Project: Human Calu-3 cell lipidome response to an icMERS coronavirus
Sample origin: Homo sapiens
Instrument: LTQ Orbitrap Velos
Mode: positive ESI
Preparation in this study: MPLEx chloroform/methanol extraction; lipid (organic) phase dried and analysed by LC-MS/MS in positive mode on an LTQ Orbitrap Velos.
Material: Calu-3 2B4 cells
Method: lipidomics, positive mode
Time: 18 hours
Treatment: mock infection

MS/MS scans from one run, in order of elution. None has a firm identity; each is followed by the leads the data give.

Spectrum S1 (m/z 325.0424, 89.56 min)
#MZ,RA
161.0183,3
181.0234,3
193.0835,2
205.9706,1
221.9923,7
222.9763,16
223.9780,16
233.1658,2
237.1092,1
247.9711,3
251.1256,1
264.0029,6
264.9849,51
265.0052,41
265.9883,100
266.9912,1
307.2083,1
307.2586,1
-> Likely calcium adduct ion: CaC16H15NO2S+.

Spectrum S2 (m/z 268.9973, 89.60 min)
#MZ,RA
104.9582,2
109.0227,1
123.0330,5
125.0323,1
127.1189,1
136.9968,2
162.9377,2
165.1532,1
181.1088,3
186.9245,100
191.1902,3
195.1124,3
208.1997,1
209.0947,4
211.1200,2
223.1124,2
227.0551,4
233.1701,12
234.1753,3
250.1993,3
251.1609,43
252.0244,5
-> Likely salt cluster ion: C6H9O6Na4+. A better scan would help confirm this.

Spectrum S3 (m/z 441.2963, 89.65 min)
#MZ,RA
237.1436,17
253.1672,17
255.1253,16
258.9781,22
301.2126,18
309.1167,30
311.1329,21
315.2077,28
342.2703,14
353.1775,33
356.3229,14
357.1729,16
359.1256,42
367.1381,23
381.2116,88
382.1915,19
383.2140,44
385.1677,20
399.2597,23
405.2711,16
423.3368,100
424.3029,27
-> Tentative composition C26H42NaO4+. Another ion of the same compound would help confirm this.

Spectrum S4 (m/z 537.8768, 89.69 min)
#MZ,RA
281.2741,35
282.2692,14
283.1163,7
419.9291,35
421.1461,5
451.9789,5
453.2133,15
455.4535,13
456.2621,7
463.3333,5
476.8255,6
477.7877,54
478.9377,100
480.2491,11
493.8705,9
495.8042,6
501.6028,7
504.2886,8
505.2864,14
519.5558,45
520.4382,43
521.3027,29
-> Reads as inorganic or metal-containing ion. A better scan would help confirm this.

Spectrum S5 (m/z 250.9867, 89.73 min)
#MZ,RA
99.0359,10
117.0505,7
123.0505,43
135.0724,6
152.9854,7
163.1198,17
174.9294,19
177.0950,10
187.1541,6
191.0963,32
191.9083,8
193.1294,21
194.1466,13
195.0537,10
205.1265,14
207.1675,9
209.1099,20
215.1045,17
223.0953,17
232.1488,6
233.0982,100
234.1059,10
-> Reads as inorganic or metal-containing ion. A better scan would help confirm this.

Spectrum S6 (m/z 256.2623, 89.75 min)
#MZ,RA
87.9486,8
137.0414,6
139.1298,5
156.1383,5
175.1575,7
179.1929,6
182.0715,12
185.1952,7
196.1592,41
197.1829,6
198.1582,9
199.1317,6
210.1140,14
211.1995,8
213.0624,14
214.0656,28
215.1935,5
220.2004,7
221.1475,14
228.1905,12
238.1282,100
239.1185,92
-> Tentative composition C16H34NO+. Some main peaks are unassigned, so the spectrum may be mixed.

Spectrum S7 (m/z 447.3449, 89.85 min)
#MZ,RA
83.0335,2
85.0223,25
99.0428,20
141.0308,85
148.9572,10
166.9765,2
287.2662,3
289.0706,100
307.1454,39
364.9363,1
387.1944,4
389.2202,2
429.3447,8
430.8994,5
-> Tentative composition C28H47O4+. A better scan would help confirm this. Some main peaks are unassigned, so the spectrum may be mixed.

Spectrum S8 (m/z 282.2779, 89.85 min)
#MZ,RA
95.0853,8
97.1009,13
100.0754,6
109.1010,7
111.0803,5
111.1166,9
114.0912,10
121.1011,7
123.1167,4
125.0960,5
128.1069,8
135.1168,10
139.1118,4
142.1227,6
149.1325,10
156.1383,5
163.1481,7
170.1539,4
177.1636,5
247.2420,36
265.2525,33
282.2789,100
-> Neutral losses: NH3 to 265.2525, H2O + NH3 to 247.2420. A weak lead: FA 18:1 amide, C18H35NO, [M+H]+.

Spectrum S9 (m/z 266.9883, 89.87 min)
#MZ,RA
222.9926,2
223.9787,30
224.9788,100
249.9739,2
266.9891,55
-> Reads as inorganic or metal-containing ion.

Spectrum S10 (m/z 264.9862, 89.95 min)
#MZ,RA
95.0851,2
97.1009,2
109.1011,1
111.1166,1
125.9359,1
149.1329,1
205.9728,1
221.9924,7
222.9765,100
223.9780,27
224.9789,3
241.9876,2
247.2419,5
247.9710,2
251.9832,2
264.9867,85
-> Neutral losses: C2H2O to 222.9765. Tentative formulas, best first: C4H11O9P2+ (score 0.17, explains 33%).

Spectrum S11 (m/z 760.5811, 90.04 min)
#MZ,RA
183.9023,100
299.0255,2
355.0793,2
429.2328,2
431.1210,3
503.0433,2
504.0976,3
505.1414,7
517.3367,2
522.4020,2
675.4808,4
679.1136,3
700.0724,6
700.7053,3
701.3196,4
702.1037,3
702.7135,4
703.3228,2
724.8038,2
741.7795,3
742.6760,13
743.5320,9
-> Tentative composition C42H83NO8P+. Some main peaks are unassigned, so the spectrum may be mixed.
